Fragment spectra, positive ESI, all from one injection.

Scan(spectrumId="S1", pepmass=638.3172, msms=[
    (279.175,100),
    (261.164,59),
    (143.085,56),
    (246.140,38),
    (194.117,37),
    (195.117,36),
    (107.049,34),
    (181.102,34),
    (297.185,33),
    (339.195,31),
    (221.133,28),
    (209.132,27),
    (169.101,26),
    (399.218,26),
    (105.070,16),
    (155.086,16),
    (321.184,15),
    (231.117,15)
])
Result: Tentative composition C32H48NO12+. (p = 0.84). Collision energy 27.5.
Annotated peaks: 399.218 = C24H31O5+; 339.195 = C22H27O3+; 321.184 = C22H25O2+; 297.185 = C20H25O2+; 279.175 = C20H23O+; 261.164 = C20H21+; 246.140 = C19H18+•; 231.117 = C18H15+; 221.133 = C17H17+; 209.132 = C16H17+; 195.117 = C15H15+; 194.117 = C11H16NO2+; 181.102 = C14H13+; 169.101 = C13H13+; 155.086 = C12H11+; 143.085 = C11H11+; 107.049 = C7H7O+; 105.070 = C8H9+

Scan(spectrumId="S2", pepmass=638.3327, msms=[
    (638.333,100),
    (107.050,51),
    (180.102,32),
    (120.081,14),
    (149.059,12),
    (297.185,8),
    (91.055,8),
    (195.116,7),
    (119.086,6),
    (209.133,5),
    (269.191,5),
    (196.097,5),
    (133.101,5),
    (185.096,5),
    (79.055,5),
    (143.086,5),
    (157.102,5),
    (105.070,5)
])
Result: Tentatively taxine NA-5, C=C1C(OC(=O)CC(NC)c2ccccc2)CCC2(C)C(OC(C)=O)C(OC(C)=O)C3=C(C)C(=O)CC(C(OC(C)=O)C12)C3(C)C or a related isomer (C36H47NO9, [M+H]+). Likely class: Prenol lipids. (p = 0.50). Collision energy 27.5.
Structure candidates for C36H47NO9 [M+H]+, most likely first: 0.20 taxine NA-5, C=C1C(OC(=O)CC(NC)c2ccccc2)CCC2(C)C(OC(C)=O)C(OC(C)=O)C3=C(C)C(=O)CC(C(OC(C)=O)C12)C3(C)C; 0.80 none of these
Annotated peaks: 638.333 = C36H48NO9+ (precursor); 297.185 = C20H25O2+; 269.191 = C19H25O+; 209.133 = C16H17+; 196.097 = C10H14NO3+; 195.116 = C15H15+; 185.096 = C13H13O+; 180.102 = C10H14NO2+; 157.102 = C12H13+; 149.059 = C9H9O2+; 143.086 = C11H11+; 133.101 = C10H13+; 120.081 = C8H10N+; 119.086 = C9H11+; 107.050 = C7H7O+; 105.070 = C8H9+; 91.055 = C7H7+; 79.055 = C6H7+

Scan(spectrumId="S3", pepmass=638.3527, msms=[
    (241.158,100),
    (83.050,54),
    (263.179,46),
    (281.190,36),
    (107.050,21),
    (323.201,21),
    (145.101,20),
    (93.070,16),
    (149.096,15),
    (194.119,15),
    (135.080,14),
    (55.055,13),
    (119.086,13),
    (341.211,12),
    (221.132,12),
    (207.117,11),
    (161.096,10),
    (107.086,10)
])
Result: Fragments with one fitting formula: 149.096 C10H13O+, 145.101 C11H13+, 135.080 C9H11O+, 119.086 C9H11+, 107.086 C8H11+, 107.050 C7H7O+, 93.070 C7H9+. Collision energy 27.5.

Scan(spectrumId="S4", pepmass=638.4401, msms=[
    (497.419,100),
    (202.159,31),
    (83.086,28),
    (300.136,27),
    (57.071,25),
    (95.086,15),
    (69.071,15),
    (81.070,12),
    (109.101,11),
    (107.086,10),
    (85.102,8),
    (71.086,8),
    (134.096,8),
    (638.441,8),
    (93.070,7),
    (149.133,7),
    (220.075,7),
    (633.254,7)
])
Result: C32H65NO9P+; most likely C32H64NO9P as [M+H]+. No structure assigned. (p = 0.79). Collision energy 27.5.
Structure candidates for C32H64NO9P [M+H]+, most likely first: 0.46 CCCCCCCCCCCCCC(=O)OCC(COP(=O)(O)OCCN)OC(=O)CCCCCCCCCCCOC; 0.54 none of these
Annotated peaks: 638.441 = C32H65NO9P+ (precursor); 300.136 = C14H23NO4P+; 202.159 = C14H20N+; 149.133 = C11H17+; 134.096 = C9H12N+; 109.101 = C8H13+; 107.086 = C8H11+; 95.086 = C7H11+; 93.070 = C7H9+; 85.102 = C6H13+; 83.086 = C6H11+; 81.070 = C6H9+; 71.086 = C5H11+; 69.071 = C5H9+; 57.071 = C4H9+

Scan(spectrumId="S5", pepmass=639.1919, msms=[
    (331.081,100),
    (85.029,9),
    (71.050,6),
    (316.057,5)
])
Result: C29H35O16+; most likely C29H34O16 as [M+H]+. No structure assigned. Likely class: Flavonoids. (p = 0.98). Collision energy 27.5.
Structure candidates for C29H34O16 [M+H]+, most likely first: 0.08 Rhamnazin 3-rutinoside, COc1cc(O)c2c(=O)c(OC3OC(COC4OC(C)C(O)C(O)C4O)C(O)C(O)C3O)c(-c3ccc(O)c(OC)c3)oc2c1; 0.03 Ombuoside, COc1cc(O)c2c(=O)c(OC3OC(COC4OC(C)C(O)C(O)C4O)C(O)C(O)C3O)c(-c3ccc(OC)c(O)c3)oc2c1; 0.89 none of these
Annotated peaks: 331.081 = C17H15O7+; 85.029 = C4H5O2+; 71.050 = C4H7O+

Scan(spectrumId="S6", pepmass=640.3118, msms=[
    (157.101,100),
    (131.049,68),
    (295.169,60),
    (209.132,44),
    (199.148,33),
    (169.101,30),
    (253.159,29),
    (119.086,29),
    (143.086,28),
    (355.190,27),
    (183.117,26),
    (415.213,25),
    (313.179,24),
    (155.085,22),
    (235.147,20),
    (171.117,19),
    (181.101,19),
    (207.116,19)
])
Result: Tentative composition C35H46NO10+. (p = 0.66). Collision energy 27.5.
Annotated peaks: 415.213 = C24H31O6+; 355.190 = C22H27O4+; 295.169 = C20H23O2+; 253.159 = C18H21O+; 235.147 = C18H19+; 209.132 = C16H17+; 207.116 = C16H15+; 199.148 = C15H19+; 183.117 = C14H15+; 181.101 = C14H13+; 171.117 = C13H15+; 169.101 = C13H13+; 157.101 = C12H13+; 155.085 = C12H11+; 143.086 = C11H11+; 131.049 = C9H7O+; 119.086 = C9H11+

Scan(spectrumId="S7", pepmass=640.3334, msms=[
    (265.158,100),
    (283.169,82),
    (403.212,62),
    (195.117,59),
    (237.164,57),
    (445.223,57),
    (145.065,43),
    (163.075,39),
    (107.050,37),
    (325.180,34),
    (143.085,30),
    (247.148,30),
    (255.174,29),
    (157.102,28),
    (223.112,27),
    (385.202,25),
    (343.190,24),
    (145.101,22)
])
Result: Ranked ion formulas (unconfirmed): C32H50NO12+, score 0.69. Top candidate: [M+NH4]+ of C32H46O12. Assuming C32H50NO12+: assigned ions: 445.223 C25H33O7+, 403.212 C23H31O6+, 385.202 C23H29O5+, 343.190 C21H27O4+, 325.180 C21H25O3+, 283.169 C19H23O2+, 265.158 C19H21O+, 247.148 C19H19+, 237.164 C18H21+, 223.112 C16H15O+, 195.117 C15H15+, 163.075 C10H11O2+, 157.102 C12H13+, 145.101 C11H13+, 145.065 C10H9O+, 143.085 C11H11+, 107.050 C7H7O+. Collision energy 27.5.

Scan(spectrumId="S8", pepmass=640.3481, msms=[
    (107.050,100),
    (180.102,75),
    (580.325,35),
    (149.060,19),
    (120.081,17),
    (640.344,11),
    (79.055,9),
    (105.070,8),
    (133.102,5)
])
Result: Tentatively C=C1C(OC(=O)CC(NC)c2ccccc2)CCC2(C)C(O)C(OC(C)=O)C3=C(C)C(OC(C)=O)CC(C(OC(C)=O)C12)C3(C)C or a related isomer (C36H49NO9, [M+H]+). Likely class: Prenol lipids. (p = 0.51). Collision energy 27.5.
Annotated peaks: 640.344 = C36H50NO9+ (precursor); 180.102 = C10H14NO2+; 149.060 = C9H9O2+; 133.102 = C10H13+; 120.081 = C8H10N+; 107.050 = C7H7O+; 105.070 = C8H9+; 79.055 = C6H7+

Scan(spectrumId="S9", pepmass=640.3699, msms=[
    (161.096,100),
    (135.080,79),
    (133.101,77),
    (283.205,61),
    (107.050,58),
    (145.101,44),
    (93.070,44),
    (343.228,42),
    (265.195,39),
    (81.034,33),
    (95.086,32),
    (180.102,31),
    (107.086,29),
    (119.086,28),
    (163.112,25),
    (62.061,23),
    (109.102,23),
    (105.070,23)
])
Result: Ranked ion formulas (unconfirmed): C33H54NO11+, score 0.65. Assuming C33H54NO11+: assigned ions: 283.205 C20H27O+, 265.195 C20H25+, 180.102 C10H14NO2+, 163.112 C11H15O+, 161.096 C11H13O+, 145.101 C11H13+, 135.080 C9H11O+, 133.101 C10H13+, 119.086 C9H11+, 109.102 C8H13+, 107.086 C8H11+, 107.050 C7H7O+, 105.070 C8H9+, 95.086 C7H11+, 93.070 C7H9+, 81.034 C5H5O+. Collision energy 27.5.

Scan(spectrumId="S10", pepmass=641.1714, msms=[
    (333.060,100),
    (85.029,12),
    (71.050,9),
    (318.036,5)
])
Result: [M+H]+ of C28H32O17; probably laricitrin 3-O-rutinoside, COc1cc(-c2oc3cc(O)cc(O)c3c(=O)c2OC2OC(COC3OC(C)C(O)C(O)C3O)C(O)C(O)C2O)cc(O)c1O or a near isomer. Likely class: Flavonoids. (p = 0.83). Collision energy 27.5.
Annotated peaks: 333.060 = C16H13O8+; 85.029 = C4H5O2+; 71.050 = C4H7O+

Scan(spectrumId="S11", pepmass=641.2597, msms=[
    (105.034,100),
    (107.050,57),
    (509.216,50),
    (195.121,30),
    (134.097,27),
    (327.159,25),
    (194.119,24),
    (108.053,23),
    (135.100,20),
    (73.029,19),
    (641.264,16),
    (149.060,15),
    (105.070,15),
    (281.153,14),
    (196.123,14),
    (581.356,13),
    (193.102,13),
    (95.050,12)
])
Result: Tentative composition C34H41O12+. (p = 0.84). Collision energy 27.5.
Annotated peaks: 641.264 = C34H41O12+ (precursor); 509.216 = C29H33O8+; 327.159 = C20H23O4+; 281.153 = C19H21O2+; 193.102 = C15H13+; 149.060 = C9H9O2+; 107.050 = C7H7O+; 105.070 = C8H9+; 105.034 = C7H5O+; 95.050 = C6H7O+; 73.029 = C3H5O2+

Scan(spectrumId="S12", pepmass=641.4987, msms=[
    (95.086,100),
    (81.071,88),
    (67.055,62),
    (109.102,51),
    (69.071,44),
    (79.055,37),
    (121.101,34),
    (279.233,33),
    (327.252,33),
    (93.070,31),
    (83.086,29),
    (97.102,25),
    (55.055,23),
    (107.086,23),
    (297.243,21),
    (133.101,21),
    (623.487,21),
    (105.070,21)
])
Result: C37H69O8+; most likely C37H68O8 as [M+H]+. No structure assigned. Likely class: Fatty Acyls. (p = 0.84). Collision energy 27.5.
Annotated peaks: 623.487 = C37H67O7+ (loss of H2O); 327.252 = C19H35O4+; 297.243 = C18H33O3+; 279.233 = C18H31O2+; 133.101 = C10H13+; 121.101 = C9H13+; 109.102 = C8H13+; 107.086 = C8H11+; 105.070 = C8H9+; 97.102 = C7H13+; 95.086 = C7H11+; 93.070 = C7H9+; 83.086 = C6H11+; 81.071 = C6H9+; 79.055 = C6H7+; 69.071 = C5H9+; 67.055 = C5H7+; 55.055 = C4H7+

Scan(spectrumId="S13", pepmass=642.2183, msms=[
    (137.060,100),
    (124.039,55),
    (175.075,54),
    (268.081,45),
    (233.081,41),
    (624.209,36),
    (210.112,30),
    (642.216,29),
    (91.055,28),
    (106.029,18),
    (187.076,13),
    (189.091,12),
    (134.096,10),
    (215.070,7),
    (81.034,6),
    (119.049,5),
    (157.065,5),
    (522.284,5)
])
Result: C32H36NO13+; most likely C32H35NO13 as [M+H]+. No structure assigned. (p = 0.75). Collision energy 27.5.
Annotated peaks: 642.216 = C32H36NO13+ (precursor); 624.209 = C32H34NO12+ (loss of H2O); 268.081 = C12H14NO6+; 233.081 = C13H13O4+; 215.070 = C13H11O3+; 210.112 = C11H16NO3+; 189.091 = C12H13O2+; 187.076 = C12H11O2+; 175.075 = C11H11O2+; 157.065 = C11H9O+; 137.060 = C8H9O2+; 134.096 = C9H12N+; 124.039 = C6H6NO2+; 119.049 = C8H7O+; 106.029 = C6H4NO+; 91.055 = C7H7+; 81.034 = C5H5O+

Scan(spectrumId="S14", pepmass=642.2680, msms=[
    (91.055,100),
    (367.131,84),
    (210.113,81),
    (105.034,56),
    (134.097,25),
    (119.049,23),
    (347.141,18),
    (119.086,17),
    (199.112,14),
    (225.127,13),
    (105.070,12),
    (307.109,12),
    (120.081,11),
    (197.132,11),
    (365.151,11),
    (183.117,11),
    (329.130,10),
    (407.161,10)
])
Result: Tentative composition C31H45ClNO11+. (p = 0.58). Collision energy 27.5.
Annotated peaks: 407.161 = C22H28ClO5+; 367.131 = C19H24ClO5+; 365.151 = C20H26ClO4+; 347.141 = C20H24ClO3+; 329.130 = C20H22ClO2+; 307.109 = C17H20ClO3+; 225.127 = C16H17O+; 210.113 = C11H16NO3+; 199.112 = C14H15O+; 197.132 = C15H17+; 183.117 = C14H15+; 119.086 = C9H11+; 119.049 = C8H7O+; 105.070 = C8H9+; 105.034 = C7H5O+; 91.055 = C7H7+

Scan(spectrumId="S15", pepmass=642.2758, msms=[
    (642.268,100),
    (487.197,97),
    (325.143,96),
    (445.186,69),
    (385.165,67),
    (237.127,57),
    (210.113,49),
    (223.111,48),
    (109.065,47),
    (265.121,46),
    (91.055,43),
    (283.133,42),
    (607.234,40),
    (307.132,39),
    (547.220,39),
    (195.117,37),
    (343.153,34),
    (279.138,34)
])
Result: Fragments with one fitting formula: 109.065 C7H9O+, 91.055 C7H7+. Commonly read as 91.055 (benzyl or tropylium), though other structures fit. Collision energy 27.5.

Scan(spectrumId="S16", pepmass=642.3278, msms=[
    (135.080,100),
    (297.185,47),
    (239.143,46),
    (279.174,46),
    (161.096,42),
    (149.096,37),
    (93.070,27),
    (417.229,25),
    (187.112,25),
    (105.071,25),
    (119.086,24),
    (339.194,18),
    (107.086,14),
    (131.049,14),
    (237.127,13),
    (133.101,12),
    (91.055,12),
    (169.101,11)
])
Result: Fragments with one fitting formula: 169.101 C13H13+, 161.096 C11H13O+, 149.096 C10H13O+, 135.080 C9H11O+, 133.101 C10H13+, 119.086 C9H11+, 107.086 C8H11+, 93.070 C7H9+, 91.055 C7H7+. Collision energy 27.5.

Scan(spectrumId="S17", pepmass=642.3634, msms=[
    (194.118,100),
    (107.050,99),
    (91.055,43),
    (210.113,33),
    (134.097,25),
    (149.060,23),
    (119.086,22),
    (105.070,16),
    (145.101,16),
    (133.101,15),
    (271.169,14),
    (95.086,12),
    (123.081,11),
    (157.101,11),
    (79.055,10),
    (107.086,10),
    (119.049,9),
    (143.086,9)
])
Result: Ranked ion formulas (unconfirmed): C36H52NO9+, score 0.78. Assuming C36H52NO9+: fragments: 271.169 C18H23O2+, 210.113 C11H16NO3+, 194.118 C11H16NO2+, 157.101 C12H13+, 149.060 C9H9O2+, 145.101 C11H13+, 143.086 C11H11+, 133.101 C10H13+, 123.081 C8H11O+, 119.086 C9H11+, 119.049 C8H7O+, 107.086 C8H11+, 107.050 C7H7O+, 105.070 C8H9+, 95.086 C7H11+, 91.055 C7H7+, 79.055 C6H7+. Collision energy 27.5.

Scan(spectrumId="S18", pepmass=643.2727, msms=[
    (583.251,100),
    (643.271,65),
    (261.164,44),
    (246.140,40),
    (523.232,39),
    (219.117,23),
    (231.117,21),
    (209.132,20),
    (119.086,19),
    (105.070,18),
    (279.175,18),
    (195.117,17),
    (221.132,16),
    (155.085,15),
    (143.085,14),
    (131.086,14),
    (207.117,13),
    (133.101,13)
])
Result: Tentative composition C32H44NaO12+. (p = 0.88). Collision energy 27.5.
Annotated peaks: 643.271 = C32H44NaO12+ (precursor); 583.251 = C30H40NaO10+ (loss of C2H4O2); 279.175 = C20H23O+; 261.164 = C20H21+; 246.140 = C19H18+•; 231.117 = C18H15+; 221.132 = C17H17+; 219.117 = C17H15+; 209.132 = C16H17+; 207.117 = C16H15+; 195.117 = C15H15+; 155.085 = C12H11+; 143.085 = C11H11+; 133.101 = C10H13+; 131.086 = C10H11+; 119.086 = C9H11+; 105.070 = C8H9+

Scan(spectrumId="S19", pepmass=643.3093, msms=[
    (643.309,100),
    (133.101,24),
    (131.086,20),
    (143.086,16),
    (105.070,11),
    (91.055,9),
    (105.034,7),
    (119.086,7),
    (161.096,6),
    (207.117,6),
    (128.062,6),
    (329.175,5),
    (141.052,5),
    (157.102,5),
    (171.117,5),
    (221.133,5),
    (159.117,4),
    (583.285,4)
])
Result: C33H48NaO11+; most likely C33H48O11 as [M+Na]+. No structure assigned. Likely class: Prenol lipids. (p = 0.82). Collision energy 27.5.
Annotated peaks: 643.309 = C33H48NaO11+ (precursor); 329.175 = C20H25O4+; 221.133 = C17H17+; 207.117 = C16H15+; 171.117 = C13H15+; 161.096 = C11H13O+; 159.117 = C12H15+; 157.102 = C12H13+; 143.086 = C11H11+; 141.052 = C5H10NaO3+; 133.101 = C10H13+; 131.086 = C10H11+; 128.062 = C10H8+•; 119.086 = C9H11+; 105.070 = C8H9+; 105.034 = C7H5O+; 91.055 = C7H7+

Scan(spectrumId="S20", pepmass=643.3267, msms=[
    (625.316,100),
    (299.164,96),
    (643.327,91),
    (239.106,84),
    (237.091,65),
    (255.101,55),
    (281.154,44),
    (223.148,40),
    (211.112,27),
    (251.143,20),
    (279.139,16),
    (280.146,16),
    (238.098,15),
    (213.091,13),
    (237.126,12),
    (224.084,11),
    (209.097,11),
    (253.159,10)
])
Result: Tentative composition C39H47O8+. (p = 0.57). Collision energy 27.5.
Annotated peaks: 643.327 = C39H47O8+ (precursor); 625.316 = C39H45O7+ (loss of H2O); 299.164 = C19H23O3+; 281.154 = C19H21O2+; 280.146 = C19H20O2+•; 255.101 = C16H15O3+; 253.159 = C18H21O+; 251.143 = C18H19O+; 239.106 = C16H15O2+; 238.098 = C16H14O2+•; 237.091 = C16H13O2+; 224.084 = C15H12O2+•; 223.148 = C17H19+; 213.091 = C14H13O2+; 211.112 = C15H15O+; 209.097 = C15H13O+

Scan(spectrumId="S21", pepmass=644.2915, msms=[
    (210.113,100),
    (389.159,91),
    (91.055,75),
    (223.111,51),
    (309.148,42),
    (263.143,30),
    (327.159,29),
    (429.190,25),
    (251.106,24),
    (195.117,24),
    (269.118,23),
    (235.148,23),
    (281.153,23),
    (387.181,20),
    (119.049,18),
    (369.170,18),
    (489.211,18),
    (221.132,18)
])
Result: Tentative composition C30H46NO14+. (p = 0.82). Collision energy 27.5.
Annotated peaks: 389.159 = C21H25O7+; 387.181 = C22H27O6+; 327.159 = C20H23O4+; 269.118 = C17H17O3+; 263.143 = C19H19O+; 235.148 = C18H19+; 223.111 = C16H15O+; 221.132 = C17H17+; 210.113 = C11H16NO3+; 195.117 = C15H15+; 119.049 = C8H7O+; 91.055 = C7H7+

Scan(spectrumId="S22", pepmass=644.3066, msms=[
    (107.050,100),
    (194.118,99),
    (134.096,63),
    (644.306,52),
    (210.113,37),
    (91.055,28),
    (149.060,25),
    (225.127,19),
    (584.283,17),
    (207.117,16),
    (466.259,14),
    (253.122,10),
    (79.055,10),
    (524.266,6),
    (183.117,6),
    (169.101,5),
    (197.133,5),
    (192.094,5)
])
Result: Fragments with one fitting formula: 134.096 C9H12N+, 107.050 C7H7O+. Collision energy 27.5.

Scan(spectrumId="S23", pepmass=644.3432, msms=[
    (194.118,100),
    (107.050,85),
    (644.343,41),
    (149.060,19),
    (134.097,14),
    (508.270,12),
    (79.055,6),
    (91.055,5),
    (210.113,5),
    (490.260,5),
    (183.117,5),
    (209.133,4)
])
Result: Tentative composition C35H50NO10+. (p = 0.51). Collision energy 27.5.
Annotated peaks: 644.343 = C35H50NO10+ (precursor); 508.270 = C30H38NO6+; 210.113 = C11H16NO3+; 209.133 = C16H17+; 194.118 = C11H16NO2+; 183.117 = C14H15+; 149.060 = C9H9O2+; 134.097 = C9H12N+; 107.050 = C7H7O+; 91.055 = C7H7+; 79.055 = C6H7+

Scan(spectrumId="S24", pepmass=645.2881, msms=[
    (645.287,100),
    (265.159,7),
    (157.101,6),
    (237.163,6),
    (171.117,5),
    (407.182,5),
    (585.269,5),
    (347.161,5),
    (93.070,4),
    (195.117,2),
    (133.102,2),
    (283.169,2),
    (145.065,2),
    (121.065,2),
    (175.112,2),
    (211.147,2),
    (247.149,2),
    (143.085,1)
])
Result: Tentative composition C32H46NaO12+. (p = 0.70). Collision energy 27.5.
Annotated peaks: 645.287 = C32H46NaO12+ (precursor); 283.169 = C19H23O2+; 265.159 = C19H21O+; 247.149 = C19H19+; 195.117 = C15H15+; 175.112 = C12H15O+; 171.117 = C13H15+; 157.101 = C12H13+; 145.065 = C10H9O+; 143.085 = C11H11+; 133.102 = C10H13+; 121.065 = C8H9O+; 93.070 = C7H9+

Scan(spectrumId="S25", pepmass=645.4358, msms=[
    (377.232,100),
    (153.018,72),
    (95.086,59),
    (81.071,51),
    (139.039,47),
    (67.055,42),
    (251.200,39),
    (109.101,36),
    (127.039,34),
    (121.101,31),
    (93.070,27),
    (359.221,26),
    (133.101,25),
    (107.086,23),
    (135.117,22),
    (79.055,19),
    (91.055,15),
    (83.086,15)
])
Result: C38H61O8+; most likely C38H60O8 as [M+H]+. No structure assigned. (p = 0.84). Collision energy 27.5.
Annotated peaks: 377.232 = C22H33O5+; 251.200 = C16H27O2+; 153.018 = C7H5O4+; 139.039 = C7H7O3+; 135.117 = C10H15+; 133.101 = C10H13+; 127.039 = C6H7O3+; 121.101 = C9H13+; 109.101 = C8H13+; 107.086 = C8H11+; 95.086 = C7H11+; 93.070 = C7H9+; 91.055 = C7H7+; 83.086 = C6H11+; 81.071 = C6H9+; 79.055 = C6H7+; 67.055 = C5H7+

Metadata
Organism listed for the study: Taxus wallichiana var. chinensis
MS platform: Q Exactive
Project: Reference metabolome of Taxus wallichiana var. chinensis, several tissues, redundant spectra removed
